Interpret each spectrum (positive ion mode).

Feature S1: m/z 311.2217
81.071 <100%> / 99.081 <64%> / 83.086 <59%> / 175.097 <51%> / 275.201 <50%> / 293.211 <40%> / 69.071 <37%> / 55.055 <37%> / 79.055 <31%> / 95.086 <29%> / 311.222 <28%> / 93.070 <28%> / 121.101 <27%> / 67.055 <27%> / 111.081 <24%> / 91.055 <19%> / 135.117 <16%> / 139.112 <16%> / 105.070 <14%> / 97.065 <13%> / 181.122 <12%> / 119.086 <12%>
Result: By mass alone: 139.112 C9H15O+, 135.117 C10H15+, 121.101 C9H13+, 119.086 C9H11+, 111.081 C7H11O+, 105.070 C8H9+, 99.081 C6H11O+, 97.065 C6H9O+, 95.086 C7H11+, 93.070 C7H9+, 91.055 C7H7+. RT 188 s.

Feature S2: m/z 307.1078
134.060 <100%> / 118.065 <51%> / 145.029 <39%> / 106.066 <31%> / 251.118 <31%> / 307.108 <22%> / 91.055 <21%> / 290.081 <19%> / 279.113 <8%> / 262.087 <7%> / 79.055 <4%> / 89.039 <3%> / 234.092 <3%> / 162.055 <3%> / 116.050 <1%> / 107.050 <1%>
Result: By mass alone: 118.065 C8H8N+, 106.066 C7H8N+, 91.055 C7H7+. RT 189 s.

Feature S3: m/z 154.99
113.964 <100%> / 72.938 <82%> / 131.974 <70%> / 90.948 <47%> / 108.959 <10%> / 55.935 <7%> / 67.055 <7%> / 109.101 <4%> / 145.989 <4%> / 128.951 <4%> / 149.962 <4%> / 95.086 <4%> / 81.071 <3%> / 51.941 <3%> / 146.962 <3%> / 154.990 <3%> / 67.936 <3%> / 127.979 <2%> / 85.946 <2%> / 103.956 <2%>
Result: Reads as inorganic or metal-containing ion. (p = 0.80). RT 189 s.

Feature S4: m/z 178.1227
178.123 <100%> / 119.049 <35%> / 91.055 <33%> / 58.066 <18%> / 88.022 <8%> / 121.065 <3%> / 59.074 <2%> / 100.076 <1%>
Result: By mass alone: 121.065 C8H9O+, 91.055 C7H7+. RT 189 s.

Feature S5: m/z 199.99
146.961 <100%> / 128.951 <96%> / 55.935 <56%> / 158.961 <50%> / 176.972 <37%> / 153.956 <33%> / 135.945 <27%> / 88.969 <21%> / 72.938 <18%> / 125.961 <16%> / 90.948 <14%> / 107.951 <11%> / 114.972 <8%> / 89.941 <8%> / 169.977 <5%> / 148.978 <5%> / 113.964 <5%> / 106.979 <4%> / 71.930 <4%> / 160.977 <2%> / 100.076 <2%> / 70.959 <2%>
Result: Reads as inorganic or metal-containing ion. (p = 0.80). RT 190 s.

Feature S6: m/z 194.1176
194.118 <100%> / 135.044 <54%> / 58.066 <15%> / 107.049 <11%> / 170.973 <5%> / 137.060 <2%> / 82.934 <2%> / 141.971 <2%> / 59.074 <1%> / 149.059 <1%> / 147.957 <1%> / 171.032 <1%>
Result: By mass alone: 107.049 C7H7O+. RT 190 s.

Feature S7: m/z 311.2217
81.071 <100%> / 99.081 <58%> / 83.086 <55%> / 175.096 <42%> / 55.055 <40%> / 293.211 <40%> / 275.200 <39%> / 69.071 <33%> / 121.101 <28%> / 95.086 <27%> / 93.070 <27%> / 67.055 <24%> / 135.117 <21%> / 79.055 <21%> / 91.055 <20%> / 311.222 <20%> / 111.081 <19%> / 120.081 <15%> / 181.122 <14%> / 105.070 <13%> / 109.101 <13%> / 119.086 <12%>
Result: By mass alone: 135.117 C10H15+, 121.101 C9H13+, 120.081 C8H10N+, 119.086 C9H11+, 111.081 C7H11O+, 109.101 C8H13+, 105.070 C8H9+, 99.081 C6H11O+, 95.086 C7H11+, 93.070 C7H9+, 91.055 C7H7+, 81.071 C6H9+, 79.055 C6H7+. RT 191 s.

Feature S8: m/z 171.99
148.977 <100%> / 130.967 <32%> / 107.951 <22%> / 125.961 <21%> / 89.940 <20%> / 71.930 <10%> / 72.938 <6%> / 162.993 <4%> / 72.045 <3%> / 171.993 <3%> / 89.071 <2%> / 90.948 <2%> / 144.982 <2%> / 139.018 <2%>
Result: Reads as inorganic or metal-containing ion. (p = 0.80). RT 191 s.

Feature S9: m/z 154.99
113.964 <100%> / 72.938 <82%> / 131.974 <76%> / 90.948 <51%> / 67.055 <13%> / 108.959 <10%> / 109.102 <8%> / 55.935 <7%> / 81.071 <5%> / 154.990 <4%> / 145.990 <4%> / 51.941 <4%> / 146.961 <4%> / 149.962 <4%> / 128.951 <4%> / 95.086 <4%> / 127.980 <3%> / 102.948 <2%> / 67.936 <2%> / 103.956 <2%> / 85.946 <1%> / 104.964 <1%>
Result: Reads as inorganic or metal-containing ion. (p = 0.80). RT 191 s.

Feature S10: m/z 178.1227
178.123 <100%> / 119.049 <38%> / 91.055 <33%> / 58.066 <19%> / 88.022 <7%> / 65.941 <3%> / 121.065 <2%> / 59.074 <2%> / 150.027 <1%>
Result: By mass alone: 121.065 C8H9O+, 91.055 C7H7+. RT 191 s.

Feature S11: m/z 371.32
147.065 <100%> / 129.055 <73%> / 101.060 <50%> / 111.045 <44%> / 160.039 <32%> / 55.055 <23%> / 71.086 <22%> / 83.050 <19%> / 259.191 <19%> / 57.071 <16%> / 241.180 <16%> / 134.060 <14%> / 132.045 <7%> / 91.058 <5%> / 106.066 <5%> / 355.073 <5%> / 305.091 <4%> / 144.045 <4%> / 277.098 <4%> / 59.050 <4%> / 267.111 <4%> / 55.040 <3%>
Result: By mass alone: 147.065 C6H11O4+, 129.055 C6H9O3+, 111.045 C6H7O2+, 101.060 C5H9O2+, 83.050 C5H7O+. RT 191 s.

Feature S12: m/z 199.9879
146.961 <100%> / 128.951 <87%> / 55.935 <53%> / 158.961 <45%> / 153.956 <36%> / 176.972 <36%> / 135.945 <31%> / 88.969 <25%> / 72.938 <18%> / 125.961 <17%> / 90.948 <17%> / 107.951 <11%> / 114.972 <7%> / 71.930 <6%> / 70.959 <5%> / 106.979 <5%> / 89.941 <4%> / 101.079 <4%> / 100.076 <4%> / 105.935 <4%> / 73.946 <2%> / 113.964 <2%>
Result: Reads as inorganic or metal-containing ion. (p = 0.80). RT 192 s.

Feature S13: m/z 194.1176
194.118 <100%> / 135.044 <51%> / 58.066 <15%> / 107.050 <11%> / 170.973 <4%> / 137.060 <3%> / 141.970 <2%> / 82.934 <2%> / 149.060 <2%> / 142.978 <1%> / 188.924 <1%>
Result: By mass alone: 107.050 C7H7O+. RT 192 s.

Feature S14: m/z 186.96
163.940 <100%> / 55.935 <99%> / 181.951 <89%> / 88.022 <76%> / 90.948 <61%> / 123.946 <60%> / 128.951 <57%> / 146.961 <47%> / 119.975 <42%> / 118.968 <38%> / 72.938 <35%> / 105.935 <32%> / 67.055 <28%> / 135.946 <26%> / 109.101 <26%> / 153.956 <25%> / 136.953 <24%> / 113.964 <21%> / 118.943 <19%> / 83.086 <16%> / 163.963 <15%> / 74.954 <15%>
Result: Reads as inorganic or metal-containing ion. (p = 0.80). RT 193 s.

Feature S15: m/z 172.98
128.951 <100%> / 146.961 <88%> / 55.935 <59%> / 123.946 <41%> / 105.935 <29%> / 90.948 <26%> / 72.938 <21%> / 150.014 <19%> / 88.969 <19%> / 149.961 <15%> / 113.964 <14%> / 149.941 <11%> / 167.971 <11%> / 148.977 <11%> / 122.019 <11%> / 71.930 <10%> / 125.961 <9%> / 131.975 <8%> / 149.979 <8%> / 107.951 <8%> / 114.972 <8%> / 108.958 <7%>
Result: Reads as inorganic or metal-containing ion. (p = 0.80). RT 193 s.

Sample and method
Sample origin: Epicoccum nigrum
Instrument: Q Exactive Plus
Preparation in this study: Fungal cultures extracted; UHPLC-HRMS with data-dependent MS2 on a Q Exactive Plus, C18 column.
Method: UHPLC-HRMS ddMS2 C18 Q Exactive Plus
Dataset: environmental fungi dataset 01
